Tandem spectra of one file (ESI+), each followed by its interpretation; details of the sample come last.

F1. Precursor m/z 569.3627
mz=60.045 relInt=25
mz=71.030 relInt=2
mz=86.096 relInt=2
mz=125.000 relInt=3 ion=C4H6KO2+
mz=184.074 relInt=9 ion=C9H12O4+•
mz=265.273 relInt=2
mz=311.312 relInt=2
mz=329.154 relInt=33 ion=C15H30KO3S+
mz=329.325 relInt=3 ion=C21H45S+
mz=569.364 relInt=100 ion=precursor
[M+K]+ of C30H58O5S; probably CCCCCCCCCCCCOC(=O)CCSCCC(=O)OCCCCCCC(O)CCCCC or a near isomer. Class: Carboxylic acids and derivatives. Another ion of the same compound would help confirm this. Eluted at 226 s.

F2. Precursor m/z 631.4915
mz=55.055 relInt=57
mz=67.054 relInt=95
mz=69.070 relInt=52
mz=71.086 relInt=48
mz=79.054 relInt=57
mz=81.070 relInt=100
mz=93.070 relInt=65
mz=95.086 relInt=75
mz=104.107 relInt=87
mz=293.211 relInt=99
Small ions: 104.107 C5H14NO+, 95.086 C7H11+, 93.070 C7H9+, 81.070 C6H9+, 79.054 C6H7+, 71.086 C5H11+, 69.070 C5H9+, 67.054 C5H7+, 55.055 C4H7+. Commonly read as 104.107 (choline), though other structures fit. Eluted at 224 s.

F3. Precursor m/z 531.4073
mz=55.018 relInt=7 ion=C3H3O+
mz=57.070 relInt=32 ion=C4H9+
mz=58.995 relInt=6 ion=C2H3S+
mz=71.086 relInt=20 ion=C5H11+
mz=73.028 relInt=24 ion=C3H5O2+
mz=77.006 relInt=12 ion=C2H5OS+
mz=85.101 relInt=11 ion=C6H13+
mz=97.101 relInt=7 ion=C7H13+
mz=105.000 relInt=100 ion=C3H5O2S+
mz=345.209 relInt=8 ion=C18H33O4S+
[M+H]+ of C30H58O5S; probably CCCCCCCCCCCCOC(=O)CCSCCC(=O)OCCCCCCC(O)CCCCC or a near isomer. Class: Carboxylic acids and derivatives. Eluted at 225 s.
Candidates for C30H58O5S [M+H]+, with the chance of each: 30% Didodecyl 3,3'-sulphinylbispropionate, CCCCCCCCCCCCOC(=O)CC[S+]([O-])CCC(=O)OCCCCCCCCCCCC | 5% CCCCCCCCCCCCOC(=O)CCSCCC(=O)OCCCCCCC(O)CCCCC | 4% CCCCCCCCCCCCOC(=O)CCSCC(O)C(=O)OCCCCCCCCCCCC | 3% CC(C)CCCCCCCCCOC(=O)CC[S+]([O-])CCC(=O)OCCCCCCCCCC(C)C (in silico) | 3% CCCCCCCCCCCCOC(=O)CCSCCC(=O)OCCCCCCCCCCCCO (in silico) | 55% other

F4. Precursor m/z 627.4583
mz=57.070 relInt=12 ion=C4H9+
mz=60.045 relInt=16
mz=67.054 relInt=14 ion=C5H7+
mz=69.070 relInt=9 ion=C5H9+
mz=81.070 relInt=12 ion=C6H9+
mz=91.054 relInt=9 ion=C7H7+
mz=95.086 relInt=13 ion=C7H11+
mz=317.208 relInt=13 ion=C18H30NaO3+
mz=341.304 relInt=9 ion=C21H41O3+
mz=627.457 relInt=100 ion=precursor
Composition C37H64NaO6+; not identified further. Class: Glycerolipids. Eluted at 224 s.

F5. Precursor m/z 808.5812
mz=67.054 relInt=22 ion=C5H7+
mz=69.070 relInt=11 ion=C5H9+
mz=71.073 relInt=19
mz=81.070 relInt=23 ion=C6H9+
mz=86.096 relInt=100 ion=C5H12N+
mz=95.086 relInt=19 ion=C7H11+
mz=125.000 relInt=24
mz=146.982 relInt=73 ion=C2H5NaO4P+
mz=184.073 relInt=100
mz=625.516 relInt=29
Best ion formula, uncertain: C44H84NNaO8P+. Class: Glycerophospholipids. Eluted at 233 s.

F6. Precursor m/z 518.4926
mz=67.054 relInt=6 ion=C5H7+
mz=81.070 relInt=5 ion=C6H9+
mz=82.065 relInt=19 ion=C5H8N+
mz=95.086 relInt=5 ion=C7H11+
mz=96.081 relInt=4 ion=C6H10N+
mz=250.253 relInt=7 ion=C17H32N+
mz=262.253 relInt=100 ion=C18H32N+
mz=264.269 relInt=5 ion=C18H34N+
mz=280.263 relInt=10 ion=C18H34NO+
mz=518.493 relInt=8 ion=precursor
Tentatively the lipid Cer 34:2;O2 (C34H65NO3, [M+H-H2O]+). Eluted at 231 s.

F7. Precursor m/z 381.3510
mz=69.070 relInt=24 ion=C5H9+
mz=81.070 relInt=48 ion=C6H9+
mz=93.070 relInt=24 ion=C7H9+
mz=95.086 relInt=47 ion=C7H11+
mz=107.086 relInt=22 ion=C8H11+
mz=109.101 relInt=37 ion=C8H13+
mz=147.117 relInt=38 ion=C11H15+
mz=161.132 relInt=31 ion=C12H17+
mz=340.357 relInt=58
mz=381.352 relInt=100 ion=precursor
Composition C28H45+; not identified further. Class: Steroids and steroid derivatives. Eluted at 227 s.

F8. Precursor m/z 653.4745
mz=55.055 relInt=6 ion=C4H7+
mz=67.054 relInt=10 ion=C5H7+
mz=69.070 relInt=5 ion=C5H9+
mz=81.070 relInt=11 ion=C6H9+
mz=91.054 relInt=4 ion=C7H7+
mz=95.086 relInt=8 ion=C7H11+
mz=109.101 relInt=4 ion=C8H13+
mz=317.208 relInt=32 ion=C18H30NaO3+
mz=373.235 relInt=9 ion=C21H34NaO4+
mz=653.474 relInt=100 ion=precursor
Best ion formula, uncertain: C39H66NaO6+. Eluted at 224 s.

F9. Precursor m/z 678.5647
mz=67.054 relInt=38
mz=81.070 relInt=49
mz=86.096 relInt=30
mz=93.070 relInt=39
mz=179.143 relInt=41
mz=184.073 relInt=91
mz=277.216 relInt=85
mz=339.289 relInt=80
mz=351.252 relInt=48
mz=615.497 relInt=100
Small ions: 93.070 C7H9+, 86.096 C5H12N+, 81.070 C6H9+, 67.054 C5H7+. Eluted at 233 s.

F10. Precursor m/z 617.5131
mz=55.055 relInt=40 ion=C4H7+
mz=67.054 relInt=96 ion=C5H7+
mz=69.070 relInt=46 ion=C5H9+
mz=79.054 relInt=55 ion=C6H7+
mz=81.070 relInt=100 ion=C6H9+
mz=93.070 relInt=67 ion=C7H9+
mz=95.086 relInt=86 ion=C7H11+
mz=107.086 relInt=43 ion=C8H11+
mz=109.101 relInt=38 ion=C8H13+
mz=617.514 relInt=100 ion=precursor
Best ion formula, uncertain: C39H69O5+. Eluted at 231 s.

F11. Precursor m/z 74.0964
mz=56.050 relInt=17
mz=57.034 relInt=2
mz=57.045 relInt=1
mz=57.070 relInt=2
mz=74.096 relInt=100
Best ion formula, uncertain: C4H12N+. May be an in-source fragment. Eluted at 228 s.

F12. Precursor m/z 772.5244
mz=67.054 relInt=17 ion=C5H7+
mz=79.054 relInt=14 ion=C6H7+
mz=81.070 relInt=13 ion=C6H9+
mz=86.096 relInt=33 ion=C5H12N+
mz=91.054 relInt=19 ion=C7H7+
mz=93.070 relInt=12 ion=C7H9+
mz=125.000 relInt=24 ion=C2H6O4P+
mz=184.073 relInt=100 ion=C5H15NO4P+
mz=385.274 relInt=43 ion=C25H37O3+
mz=388.261 relInt=13 ion=C20H39NO4P+
Best ion formula, uncertain: C45H75NO7P+. Another ion of the same compound would help confirm this. Eluted at 227 s.

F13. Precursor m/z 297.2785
mz=55.055 relInt=61 ion=C4H7+
mz=57.070 relInt=56 ion=C4H9+
mz=69.070 relInt=100 ion=C5H9+
mz=81.070 relInt=64 ion=C6H9+
mz=83.086 relInt=62 ion=C6H11+
mz=95.086 relInt=69 ion=C7H11+
mz=97.101 relInt=53 ion=C7H13+
mz=135.117 relInt=51 ion=C10H15+
mz=247.242 relInt=88 ion=C18H31+ (loss of CH6O2)
mz=265.253 relInt=74 ion=C18H33O+ (loss of CH4O)
Tentatively the lipid FA 18:1 methyl ester (C19H36O2, [M+H]+). Eluted at 226 s.

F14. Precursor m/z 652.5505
mz=67.054 relInt=37 ion=C5H7+
mz=79.054 relInt=30 ion=C6H7+
mz=81.070 relInt=45 ion=C6H9+
mz=93.070 relInt=42 ion=C7H9+
mz=95.086 relInt=37 ion=C7H11+
mz=179.143 relInt=37 ion=C12H19O+
mz=277.216 relInt=71 ion=C18H29O2+
mz=313.274 relInt=65 ion=C19H37O3+
mz=351.253 relInt=55 ion=C21H35O4+
mz=589.483 relInt=100 ion=C37H65O5+ (loss of C2H9NO)
Best ion formula, uncertain: C39H74NO6+. Eluted at 231 s.

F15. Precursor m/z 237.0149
mz=61.011 relInt=50 ion=C2H5S+
mz=69.070 relInt=5
mz=86.006 relInt=35 ion=C3H4NS+
mz=95.085 relInt=4
mz=152.016 relInt=85 ion=C7H6NOS+ (loss of C3H3NS)
mz=164.017 relInt=5 ion=C8H6NOS+ (loss of C2H3NS)
mz=177.012 relInt=68 ion=C8H5N2OS+ (loss of C2H4S)
mz=191.028 relInt=14 ion=C9H7N2OS+ (loss of CH2S)
mz=193.973 relInt=12
mz=237.016 relInt=100 ion=precursor
Tentatively 2-(4,5-dihydro-1,3-thiazol-2-yl)-1,3-benzothiazol-6-ol, Oc1ccc2nc(C3=NCCS3)sc2c1 (C10H8N2OS2, [M+H]+). Class: Benzothiazoles. Eluted at 223 s.
Candidates for C10H8N2OS2 [M+H]+, with the chance of each: 52% 2-(4,5-dihydro-1,3-thiazol-2-yl)-1,3-benzothiazol-6-ol, Oc1ccc2nc(C3=NCCS3)sc2c1 | 4% 2-(4,5-dihydro-1,3-thiazol-2-yl)-1,2-benzothiazol-3-one, O=c1c2ccccc2sn1C1=NCCS1 | 4% 2-(4,5-dihydro-1,3-thiazol-2-yl)-1,3-benzothiazol-4-ol, Oc1cccc2sc(C3=NCCS3)nc12 | 40% other

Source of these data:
Species: Mus musculus
Instrument: Q Exactive
Preparation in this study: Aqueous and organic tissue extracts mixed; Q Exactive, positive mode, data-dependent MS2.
Material: oesophagus tissue
Extract: aqueous and organic extracts mixed
Method: Q Exactive, positive mode, ddMS2
Title: Mice GIMap Oesophagus Positive
